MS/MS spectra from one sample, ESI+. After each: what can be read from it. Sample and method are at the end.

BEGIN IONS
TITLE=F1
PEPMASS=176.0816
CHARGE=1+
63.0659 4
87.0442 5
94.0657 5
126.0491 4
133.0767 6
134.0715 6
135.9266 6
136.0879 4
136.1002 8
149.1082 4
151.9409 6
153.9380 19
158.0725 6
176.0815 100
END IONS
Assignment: Best ion formula, uncertain: C9H10N3O+. The call may need more than this one scan. Observed at 421 s.

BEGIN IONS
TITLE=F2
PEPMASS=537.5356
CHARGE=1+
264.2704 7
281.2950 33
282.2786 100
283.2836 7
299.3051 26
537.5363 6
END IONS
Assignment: [M+H]+ of C34H68N2O2; a weak lead is N-[2-(hexadecanoylamino)ethyl]hexadecanamide, CCCCCCCCCCCCCCCC(=O)NCCNC(=O)CCCCCCCCCCCCCCC or something close to it. Estimated probability 0.68. Observed at 418 s.
Possible structures for C34H68N2O2 [M+H]+ (probability): N-[2-(hexadecanoylamino)ethyl]hexadecanamide, CCCCCCCCCCCCCCCC(=O)NCCNC(=O)CCCCCCCCCCCCCCC: 0.68; none of these: 0.32
Assigned peaks: m/z 281.2950 C18H37N2+; m/z 282.2786 C18H36NO+; m/z 299.3051 C18H39N2O+; m/z 537.5363 C34H69N2O2+ precursor

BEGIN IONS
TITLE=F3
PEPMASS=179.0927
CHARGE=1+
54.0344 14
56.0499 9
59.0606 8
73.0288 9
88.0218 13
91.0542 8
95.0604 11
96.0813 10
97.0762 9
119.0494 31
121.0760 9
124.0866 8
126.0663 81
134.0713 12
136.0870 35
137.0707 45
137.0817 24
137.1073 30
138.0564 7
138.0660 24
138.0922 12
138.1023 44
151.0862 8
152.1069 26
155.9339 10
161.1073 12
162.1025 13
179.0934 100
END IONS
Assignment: Best ion formula, uncertain: C8H11N4O+. Estimated probability 0.53. Observed at 423 s.
Possible structures for C8H10N4O [M+H]+ (probability): 4,6-dimethyl-7,8-dihydro-3H-pteridin-2-one, CC1=Nc2c(nc(=O)[nH]c2C)NC1: 0.14; Cc1nc(N)nc2c1CCC(=O)N2: 0.07; 6,7-dimethyl-6,7-dihydro-3H-pteridin-4-one, CC1N=c2nc[nH]c(=O)c2=NC1C: 0.07; none of these: 0.72
Assigned peaks: m/z 54.0344 C3H4N+ (loss of C5H7N3O); m/z 56.0499 C3H6N+ (loss of C5H5N3O); m/z 59.0606 C2H7N2+ (loss of C6H4N2O); m/z 95.0604 C5H7N2+ (loss of C3H4N2O); m/z 96.0813 C6H10N+ (loss of C2HN3O); m/z 97.0762 C5H9N2+ (loss of C3H2N2O); m/z 121.0760 C7H9N2+ (loss of CH2N2O); m/z 124.0866 C6H10N3+ (loss of C2HNO); m/z 126.0663 C5H8N3O+ (loss of C3H3N); m/z 134.0713 C7H8N3+ (loss of CH3NO); m/z 136.0870 C7H10N3+ (loss of HNCO); m/z 137.0707 C7H9N2O+ (loss of CH2N2); m/z 137.0817 C6H9N4+ (loss of C2H2O); m/z 138.0660 C6H8N3O+ (loss of C2H3N); m/z 179.0934 C8H11N4O+ precursor

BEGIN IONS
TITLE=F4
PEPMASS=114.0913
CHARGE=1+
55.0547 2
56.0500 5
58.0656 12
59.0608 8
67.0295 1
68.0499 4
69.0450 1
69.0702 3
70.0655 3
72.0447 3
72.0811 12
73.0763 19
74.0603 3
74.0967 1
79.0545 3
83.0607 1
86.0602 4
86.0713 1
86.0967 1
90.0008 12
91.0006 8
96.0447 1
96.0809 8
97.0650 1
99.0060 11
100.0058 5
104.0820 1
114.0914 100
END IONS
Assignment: Ion C6H12NO+, likely [M+H]+ of C6H11NO; structure open. Observed at 422 s.

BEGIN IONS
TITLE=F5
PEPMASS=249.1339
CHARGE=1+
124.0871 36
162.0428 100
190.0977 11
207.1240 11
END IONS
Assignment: Best ion formula, uncertain: C12H17N4O2+. Another ion of the same compound would help confirm this. Estimated probability 0.88. Observed at 425 s.
Assigned peaks: m/z 124.0871 C6H10N3+ (loss of C6H7NO2); m/z 162.0428 C8H6N2O2+•; m/z 190.0977 C10H12N3O+ (loss of C2H5NO); m/z 207.1240 C10H15N4O+ (loss of C2H2O)

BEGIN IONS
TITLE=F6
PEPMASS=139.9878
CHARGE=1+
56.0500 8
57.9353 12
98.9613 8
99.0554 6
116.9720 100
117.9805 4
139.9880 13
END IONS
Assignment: Likely nickel adduct ion: NiC4H6N2+. Estimated probability 0.60. Observed at 423 s.

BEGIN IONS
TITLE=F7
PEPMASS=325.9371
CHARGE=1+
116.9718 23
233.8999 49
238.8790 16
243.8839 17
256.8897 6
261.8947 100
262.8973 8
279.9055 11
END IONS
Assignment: Likely inorganic or metal-containing ion. Estimated probability 0.80. Observed at 419 s.

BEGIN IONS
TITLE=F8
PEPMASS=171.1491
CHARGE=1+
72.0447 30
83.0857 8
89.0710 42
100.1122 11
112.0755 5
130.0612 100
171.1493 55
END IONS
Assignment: Ion C9H19N2O+, likely [M+H]+ of C9H18N2O; structure open. Observed at 417 s.

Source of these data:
Source given for the study: environmental samples
Mass spectrometer: Q Exactive
Preparation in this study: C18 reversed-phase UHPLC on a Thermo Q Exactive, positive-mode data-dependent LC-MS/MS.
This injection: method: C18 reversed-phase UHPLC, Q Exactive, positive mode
Dataset: EMP 500 Metabolomics
Accession: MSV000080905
